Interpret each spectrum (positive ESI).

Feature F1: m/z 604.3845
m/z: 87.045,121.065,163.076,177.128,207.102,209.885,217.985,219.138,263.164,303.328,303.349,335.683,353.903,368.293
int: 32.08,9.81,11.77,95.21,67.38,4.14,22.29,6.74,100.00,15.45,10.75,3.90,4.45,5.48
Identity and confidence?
[M+NH4]+ of C34H50O8, probably Cc1cc(CCC(=O)OCCOCCOCCOC(=O)CCc2cc(C)c(O)c(C(C)(C)C)c2)cc(C(C)(C)C)c1O. Estimated probability 0.83. It comes off at 13.2 min.
Peak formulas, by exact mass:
263.164 C16H23O3+ from *CCOC(=O)CCc1cc(C)c(O)c(C(C)(C)C)c1
207.102 C12H15O3+
177.128 C12H17O+ from *Cc1cc(C)c(O)c(C(C)(C)C)c1
163.076 C10H11O2+
121.065 C8H9O+
87.045 C4H7O2+
Candidates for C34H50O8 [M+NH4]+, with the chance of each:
0.83 Cc1cc(CCC(=O)OCCOCCOCCOC(=O)CCc2cc(C)c(O)c(C(C)(C)C)c2)cc(C(C)(C)C)c1O
0.17 none of these

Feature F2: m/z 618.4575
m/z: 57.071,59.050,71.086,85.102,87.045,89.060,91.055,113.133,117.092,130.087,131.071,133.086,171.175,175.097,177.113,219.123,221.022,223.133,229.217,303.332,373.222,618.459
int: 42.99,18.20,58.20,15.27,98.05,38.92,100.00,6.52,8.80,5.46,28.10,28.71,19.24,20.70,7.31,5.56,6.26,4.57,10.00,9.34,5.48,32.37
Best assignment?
Ion formula probably C33H64NO9+. The call may need more than this one scan. Estimated probability 0.67. It comes off at 13.3 min.
Peak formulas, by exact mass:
618.459 C33H64NO9+ precursor
229.217 C14H29O2+
223.133 C13H19O3+
219.123 C10H19O5+
175.097 C8H15O4+
171.175 C11H23O+
131.071 C6H11O3+
117.092 C6H13O2+
113.133 C8H17+
91.055 C7H7+
87.045 C4H7O2+
85.102 C6H13+
71.086 C5H11+
59.050 C3H7O+
57.071 C4H9+

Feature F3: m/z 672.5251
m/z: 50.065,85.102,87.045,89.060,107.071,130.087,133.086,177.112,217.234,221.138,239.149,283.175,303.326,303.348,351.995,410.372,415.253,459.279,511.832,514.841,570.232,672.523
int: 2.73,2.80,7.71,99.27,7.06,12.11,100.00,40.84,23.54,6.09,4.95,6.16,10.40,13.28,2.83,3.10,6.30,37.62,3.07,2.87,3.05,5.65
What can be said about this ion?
C34H74NO11+; most likely C34H70O11 as [M+NH4]+. No structure assigned. Estimated probability 0.90. It comes off at 13.3 min.
Peak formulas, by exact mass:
672.523 C34H74NO11+ precursor
283.175 C12H27O7+
239.149 C10H23O6+
177.112 C8H17O4+
133.086 C6H13O3+
107.071 C4H11O3+
89.060 C4H9O2+
87.045 C4H7O2+
Candidates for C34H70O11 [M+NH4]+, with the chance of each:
0.28 CCCCCCCCCCCCCCOCCOCCOCCOCCOCCOCCOCCOCCOCCOCCO
0.05 CCCCCCCCCCCCC(C)OCCOCCOCCOCCOCCOCCOCCOCCOCCOCCO (in silico)
0.67 none of these

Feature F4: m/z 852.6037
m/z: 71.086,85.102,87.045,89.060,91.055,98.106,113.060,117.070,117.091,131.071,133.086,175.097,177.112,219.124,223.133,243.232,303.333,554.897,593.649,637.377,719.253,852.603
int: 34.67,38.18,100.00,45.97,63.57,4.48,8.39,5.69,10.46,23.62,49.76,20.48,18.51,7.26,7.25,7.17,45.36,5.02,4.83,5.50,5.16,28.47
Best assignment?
By mass alone: 133.086 C6H13O3+, 131.071 C6H11O3+, 117.091 C6H13O2+, 117.070 C9H9+, 113.060 C6H9O2+, 91.055 C7H7+, 89.060 C4H9O2+, 87.045 C4H7O2+, 85.102 C6H13+, 71.086 C5H11+. Often a marker: 133.086 (polyethylene glycol unit), 91.055 (benzyl or tropylium), 89.060 (polyethylene glycol unit); isomers are possible. It comes off at 13.4 min.

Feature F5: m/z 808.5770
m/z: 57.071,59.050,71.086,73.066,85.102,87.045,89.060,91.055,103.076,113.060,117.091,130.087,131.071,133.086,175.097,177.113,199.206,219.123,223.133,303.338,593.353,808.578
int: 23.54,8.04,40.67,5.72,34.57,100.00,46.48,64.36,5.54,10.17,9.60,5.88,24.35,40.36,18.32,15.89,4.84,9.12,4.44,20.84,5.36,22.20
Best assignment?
By mass alone: 131.071 C6H11O3+, 130.087 C6H12NO2+, 117.091 C6H13O2+, 113.060 C6H9O2+, 103.076 C5H11O2+, 91.055 C7H7+, 89.060 C4H9O2+, 87.045 C4H7O2+, 85.102 C6H13+, 73.066 C4H9O+, 71.086 C5H11+, 59.050 C3H7O+, 57.071 C4H9+. Often a marker: 91.055 (benzyl or tropylium), 89.060 (polyethylene glycol unit); isomers are possible. It comes off at 13.5 min.

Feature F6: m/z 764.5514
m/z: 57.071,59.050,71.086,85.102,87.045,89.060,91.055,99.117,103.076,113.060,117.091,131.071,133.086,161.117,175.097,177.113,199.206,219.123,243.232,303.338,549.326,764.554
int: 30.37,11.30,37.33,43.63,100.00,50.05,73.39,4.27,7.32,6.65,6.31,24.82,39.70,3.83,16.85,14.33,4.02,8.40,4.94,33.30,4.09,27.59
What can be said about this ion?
By mass alone: 133.086 C6H13O3+, 131.071 C6H11O3+, 117.091 C6H13O2+, 113.060 C6H9O2+, 103.076 C5H11O2+, 91.055 C7H7+, 89.060 C4H9O2+, 87.045 C4H7O2+, 85.102 C6H13+, 71.086 C5H11+, 59.050 C3H7O+, 57.071 C4H9+. Often a marker: 133.086 (polyethylene glycol unit), 91.055 (benzyl or tropylium), 89.060 (polyethylene glycol unit); isomers are possible. It comes off at 13.5 min.

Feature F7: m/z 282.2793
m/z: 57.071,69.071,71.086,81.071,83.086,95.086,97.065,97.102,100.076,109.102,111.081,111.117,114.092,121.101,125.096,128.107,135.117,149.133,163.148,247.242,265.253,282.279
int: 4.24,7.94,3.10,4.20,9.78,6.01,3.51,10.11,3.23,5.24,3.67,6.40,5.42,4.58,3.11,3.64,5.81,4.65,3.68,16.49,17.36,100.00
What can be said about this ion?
A weak lead: FA 18:1 amide, C18H35NO, [M+H]+. Estimated probability 0.51. It comes off at 13.5 min.
Peak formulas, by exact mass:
282.279 C18H36NO+ precursor
265.253 C18H33O+
247.242 C18H31+
149.133 C11H17+
135.117 C10H15+
128.107 C7H14NO+
125.096 C8H13O+
121.101 C9H13+
114.092 C6H12NO+
111.117 C8H15+
111.081 C7H11O+
109.102 C8H13+
100.076 C5H10NO+
97.102 C7H13+
97.065 C6H9O+
95.086 C7H11+
83.086 C6H11+
81.071 C6H9+
71.086 C5H11+
69.071 C5H9+
57.071 C4H9+

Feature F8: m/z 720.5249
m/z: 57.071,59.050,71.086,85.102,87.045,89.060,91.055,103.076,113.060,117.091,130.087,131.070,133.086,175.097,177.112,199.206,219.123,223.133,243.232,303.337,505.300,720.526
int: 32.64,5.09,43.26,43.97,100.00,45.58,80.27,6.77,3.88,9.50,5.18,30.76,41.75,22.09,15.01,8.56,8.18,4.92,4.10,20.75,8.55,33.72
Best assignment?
Candidate ion formulas, none certain: C38H74NO11+ (score 0.64, explains 90%). Assuming C38H74NO11+: main product ions: 243.232 C15H31O2+, 223.133 C13H19O3+, 219.123 C10H19O5+, 199.206 C13H27O+, 175.097 C8H15O4+, 131.070 C6H11O3+, 130.087 C6H12NO2+, 117.091 C6H13O2+, 103.076 C5H11O2+, 91.055 C7H7+, 87.045 C4H7O2+, 85.102 C6H13+, 71.086 C5H11+, 59.050 C3H7O+, 57.071 C4H9+. It comes off at 13.6 min.

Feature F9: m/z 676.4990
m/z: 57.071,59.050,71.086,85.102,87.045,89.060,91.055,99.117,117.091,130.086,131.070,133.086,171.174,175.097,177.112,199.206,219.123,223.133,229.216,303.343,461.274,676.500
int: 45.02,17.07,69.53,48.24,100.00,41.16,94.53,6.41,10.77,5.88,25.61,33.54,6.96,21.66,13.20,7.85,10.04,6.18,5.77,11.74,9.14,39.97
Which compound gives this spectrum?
Ion formula probably C36H70NO10+. Estimated probability 0.51. It comes off at 13.6 min.
Peak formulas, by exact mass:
676.500 C36H70NO10+ precursor
223.133 C13H19O3+
219.123 C10H19O5+
199.206 C13H27O+
175.097 C8H15O4+
171.174 C11H23O+
131.070 C6H11O3+
117.091 C6H13O2+
99.117 C7H15+
91.055 C7H7+
87.045 C4H7O2+
85.102 C6H13+
71.086 C5H11+
59.050 C3H7O+
57.071 C4H9+

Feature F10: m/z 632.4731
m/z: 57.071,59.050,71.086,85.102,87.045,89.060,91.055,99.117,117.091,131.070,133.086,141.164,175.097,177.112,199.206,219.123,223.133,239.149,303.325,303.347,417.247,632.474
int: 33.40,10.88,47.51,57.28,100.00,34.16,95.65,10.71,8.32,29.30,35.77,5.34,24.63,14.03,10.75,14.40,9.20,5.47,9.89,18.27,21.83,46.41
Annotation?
Candidate ion formulas, none certain: C34H66NO9+ (score 0.66, explains 83%). Assuming C34H66NO9+: peaks explained: 219.123 C10H19O5+, 199.206 C13H27O+, 175.097 C8H15O4+, 141.164 C10H21+, 131.070 C6H11O3+, 117.091 C6H13O2+, 99.117 C7H15+, 91.055 C7H7+, 87.045 C4H7O2+, 85.102 C6H13+, 71.086 C5H11+, 59.050 C3H7O+, 57.071 C4H9+. It comes off at 13.7 min.

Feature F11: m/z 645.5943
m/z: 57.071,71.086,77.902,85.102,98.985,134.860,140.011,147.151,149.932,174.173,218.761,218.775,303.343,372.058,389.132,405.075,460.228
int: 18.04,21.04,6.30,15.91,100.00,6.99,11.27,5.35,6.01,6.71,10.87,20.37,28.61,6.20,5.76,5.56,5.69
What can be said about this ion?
Candidate ion formulas, none certain: C39H82O4P+ (score 0.25, explains 43%). By mass alone: 85.102 C6H13+, 71.086 C5H11+, 57.071 C4H9+. It comes off at 13.7 min.

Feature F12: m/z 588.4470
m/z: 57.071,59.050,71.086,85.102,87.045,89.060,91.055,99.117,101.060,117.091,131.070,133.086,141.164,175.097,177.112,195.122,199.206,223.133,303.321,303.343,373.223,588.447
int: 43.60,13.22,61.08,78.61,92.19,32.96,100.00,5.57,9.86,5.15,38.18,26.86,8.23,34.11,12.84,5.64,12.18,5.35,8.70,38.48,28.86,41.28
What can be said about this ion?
C32H62NO8+; most likely C32H58O8 as [M+NH4]+. No structure assigned. Estimated probability 0.71. It comes off at 13.7 min.
Peak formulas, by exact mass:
588.447 C32H62NO8+ precursor
373.223 C19H33O7+
199.206 C13H27O+
175.097 C8H15O4+
141.164 C10H21+
131.070 C6H11O3+
117.091 C6H13O2+
101.060 C5H9O2+
99.117 C7H15+
91.055 C7H7+
87.045 C4H7O2+
85.102 C6H13+
71.086 C5H11+
59.050 C3H7O+
57.071 C4H9+

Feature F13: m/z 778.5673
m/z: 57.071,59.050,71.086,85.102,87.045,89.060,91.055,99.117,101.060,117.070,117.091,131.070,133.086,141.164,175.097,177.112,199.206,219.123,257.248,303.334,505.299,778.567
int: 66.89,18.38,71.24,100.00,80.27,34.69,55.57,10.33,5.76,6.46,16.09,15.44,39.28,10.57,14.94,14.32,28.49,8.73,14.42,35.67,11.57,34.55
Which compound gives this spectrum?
By mass alone: 141.164 C10H21+, 133.086 C6H13O3+, 117.091 C6H13O2+, 117.070 C9H9+, 101.060 C5H9O2+, 99.117 C7H15+, 91.055 C7H7+, 89.060 C4H9O2+, 87.045 C4H7O2+, 85.102 C6H13+, 71.086 C5H11+, 59.050 C3H7O+, 57.071 C4H9+. Often a marker: 133.086 (polyethylene glycol unit), 91.055 (benzyl or tropylium), 89.060 (polyethylene glycol unit); isomers are possible. It comes off at 13.9 min.

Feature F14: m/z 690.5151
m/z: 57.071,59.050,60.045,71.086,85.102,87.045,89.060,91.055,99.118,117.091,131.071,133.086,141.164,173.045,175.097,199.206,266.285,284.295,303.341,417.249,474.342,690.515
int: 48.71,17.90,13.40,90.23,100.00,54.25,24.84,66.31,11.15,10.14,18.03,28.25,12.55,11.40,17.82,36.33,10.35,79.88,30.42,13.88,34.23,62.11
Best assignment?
Candidate ion formulas, none certain: C37H72NO10+ (score 0.74, explains 90%). Assuming C37H72NO10+: assigned ions: 417.249 C21H37O8+, 284.295 C18H38NO+, 266.285 C18H36N+, 199.206 C13H27O+, 175.097 C8H15O4+, 173.045 C7H9O5+, 141.164 C10H21+, 131.071 C6H11O3+, 117.091 C6H13O2+, 99.118 C7H15+, 91.055 C7H7+, 87.045 C4H7O2+, 85.102 C6H13+, 71.086 C5H11+, 59.050 C3H7O+, 57.071 C4H9+. It comes off at 14.0 min.

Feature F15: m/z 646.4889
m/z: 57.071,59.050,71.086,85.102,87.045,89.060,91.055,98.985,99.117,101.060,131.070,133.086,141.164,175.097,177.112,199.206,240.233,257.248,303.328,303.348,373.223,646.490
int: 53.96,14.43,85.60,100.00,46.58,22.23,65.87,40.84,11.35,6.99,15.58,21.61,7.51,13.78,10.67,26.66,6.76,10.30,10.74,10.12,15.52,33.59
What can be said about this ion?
Candidate ion formulas, none certain: C35H68NO9+ (score 0.73, explains 87%). Assuming C35H68NO9+: assigned ions: 373.223 C19H33O7+, 257.248 C16H33O2+, 240.233 C15H30NO+, 199.206 C13H27O+, 175.097 C8H15O4+, 141.164 C10H21+, 131.070 C6H11O3+, 101.060 C5H9O2+, 99.117 C7H15+, 91.055 C7H7+, 87.045 C4H7O2+, 85.102 C6H13+, 71.086 C5H11+, 59.050 C3H7O+, 57.071 C4H9+. It comes off at 14.0 min.

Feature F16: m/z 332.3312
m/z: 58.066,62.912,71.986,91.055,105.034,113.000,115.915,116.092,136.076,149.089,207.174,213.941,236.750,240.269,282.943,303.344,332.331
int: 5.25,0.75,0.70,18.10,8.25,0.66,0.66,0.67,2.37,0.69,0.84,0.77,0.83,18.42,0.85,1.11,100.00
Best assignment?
By mass alone: 91.055 C7H7+, 58.066 C3H8N+. Often a marker: 91.055 (benzyl or tropylium); isomers are possible. It comes off at 14.5 min.

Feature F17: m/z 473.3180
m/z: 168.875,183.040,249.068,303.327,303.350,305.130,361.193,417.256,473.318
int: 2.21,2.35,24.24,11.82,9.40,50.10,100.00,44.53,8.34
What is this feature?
C29H46O3P+; most likely C29H45O3P as [M+H]+. No structure assigned. It comes off at 14.7 min.

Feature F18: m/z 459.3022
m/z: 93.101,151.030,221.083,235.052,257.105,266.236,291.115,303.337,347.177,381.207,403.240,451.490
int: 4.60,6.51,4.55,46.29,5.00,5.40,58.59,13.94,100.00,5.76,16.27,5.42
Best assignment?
Ion formula probably C28H44O3P+. Estimated probability 0.78. It comes off at 15.1 min.
Peak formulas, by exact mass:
347.177 C20H28O3P+
291.115 C16H20O3P+
235.052 C12H12O3P+
Candidates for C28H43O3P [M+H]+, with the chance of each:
0.45 bis(2,4-ditert-butylphenyl) hydrogen phosphite, CC(C)(C)c1ccc(OP(O)Oc2ccc(C(C)(C)C)cc2C(C)(C)C)c(C(C)(C)C)c1
0.55 none of these

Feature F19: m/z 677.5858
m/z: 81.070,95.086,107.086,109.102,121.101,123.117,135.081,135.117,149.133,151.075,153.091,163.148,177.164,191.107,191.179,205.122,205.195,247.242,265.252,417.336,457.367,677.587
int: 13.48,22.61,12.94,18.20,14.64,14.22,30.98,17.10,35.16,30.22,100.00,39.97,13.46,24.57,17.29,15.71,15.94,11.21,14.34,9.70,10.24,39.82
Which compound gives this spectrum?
C46H77O3+; most likely C46H76O3 as [M+H]+. No structure assigned. Estimated probability 0.70. It comes off at 15.4 min.
Peak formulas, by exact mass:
677.587 C46H77O3+ precursor
205.195 C15H25+
205.122 C13H17O2+
191.107 C12H15O2+
177.164 C13H21+
163.148 C12H19+
153.091 C9H13O2+
151.075 C9H11O2+
149.133 C11H17+
135.117 C10H15+
135.081 C9H11O+
123.117 C9H15+
121.101 C9H13+
109.102 C8H13+
107.086 C8H11+
95.086 C7H11+
81.070 C6H9+
Candidates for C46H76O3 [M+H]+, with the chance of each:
0.14 CCCCCCCCCCCCCCCCCC(=O)Oc1cc2c(c(C)c1C)OC(C)(CCC=C(C)CCC=C(C)CCC=C(C)C)CC2 (in silico)
0.04 CC(C)=CCCC(C)=CCCC(C)=CCCC(=O)Oc1c(C)c(C)c2c(c1C)CCC(C)(CCCC(C)CCCC(C)CCCC(C)C)O2
0.82 none of these

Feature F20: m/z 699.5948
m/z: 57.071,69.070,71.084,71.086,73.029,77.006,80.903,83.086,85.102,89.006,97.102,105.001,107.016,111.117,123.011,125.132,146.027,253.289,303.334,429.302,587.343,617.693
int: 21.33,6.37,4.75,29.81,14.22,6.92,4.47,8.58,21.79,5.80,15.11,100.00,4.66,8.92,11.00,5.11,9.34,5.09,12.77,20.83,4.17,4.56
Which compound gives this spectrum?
C42H83O5S+; most likely C42H82O5S as [M+H]+. No structure assigned. Class: Carboxylic acids and derivatives. Estimated probability 0.85. It comes off at 15.4 min.
Peak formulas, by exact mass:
125.132 C9H17+
123.011 C3H7O3S+
111.117 C8H15+
107.016 C3H7O2S+
105.001 C3H5O2S+
97.102 C7H13+
89.006 C3H5OS+
85.102 C6H13+
83.086 C6H11+
77.006 C2H5OS+
73.029 C3H5O2+
71.086 C5H11+
69.070 C5H9+
57.071 C4H9+
Candidates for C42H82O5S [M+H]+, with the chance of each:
0.30 octadecyl 3-(3-octadecoxy-3-oxopropyl)sulfinylpropanoate, CCCCCCCCCCCCCCCCCCOC(=O)CCS(=O)CCC(=O)OCCCCCCCCCCCCCCCCCC
0.03 CC(C)CCCCCCCCCCCCCCCOC(=O)CC[S+]([O-])CCC(=O)OCCCCCCCCCCCCCCCC(C)C (in silico)
0.67 none of these

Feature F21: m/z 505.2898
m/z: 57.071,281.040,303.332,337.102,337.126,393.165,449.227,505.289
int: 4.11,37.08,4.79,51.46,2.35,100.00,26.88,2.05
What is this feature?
Ion formula probably C29H46O3PS+. It comes off at 15.5 min.

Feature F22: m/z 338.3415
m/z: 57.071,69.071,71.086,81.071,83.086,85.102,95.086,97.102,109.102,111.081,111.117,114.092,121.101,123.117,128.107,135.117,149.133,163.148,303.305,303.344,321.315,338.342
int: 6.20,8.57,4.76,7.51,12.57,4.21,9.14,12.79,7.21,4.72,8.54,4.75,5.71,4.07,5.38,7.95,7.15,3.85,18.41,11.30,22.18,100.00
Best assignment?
Ion formula C22H44NO+; adduct and structure open. Estimated probability 1.00. It comes off at 15.6 min.
Peak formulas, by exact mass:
338.342 C22H44NO+ precursor
163.148 C12H19+
149.133 C11H17+
135.117 C10H15+
128.107 C7H14NO+
123.117 C9H15+
121.101 C9H13+
114.092 C6H12NO+
111.117 C8H15+
111.081 C7H11O+
109.102 C8H13+
97.102 C7H13+
95.086 C7H11+
85.102 C6H13+
83.086 C6H11+
81.071 C6H9+
71.086 C5H11+
69.071 C5H9+
57.071 C4H9+

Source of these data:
Acquired on: Orbitrap QExactive HF
Study design: Interlaboratory comparison of LC-MS/MS analysis of marine dissolved organic matter and algal extracts. Samples include algal extract, a marine DOM mixture, and their mixtures at different ratios, with blanks and QC.
Preparation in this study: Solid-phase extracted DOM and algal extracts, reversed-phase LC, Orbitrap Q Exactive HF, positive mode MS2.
Sample: material: Suwannee River NOM reference standard; run type: standard
Dataset: DOM Interlab-LCMS 2021 - lab15
Tags: DOM, Interlab Study
Repository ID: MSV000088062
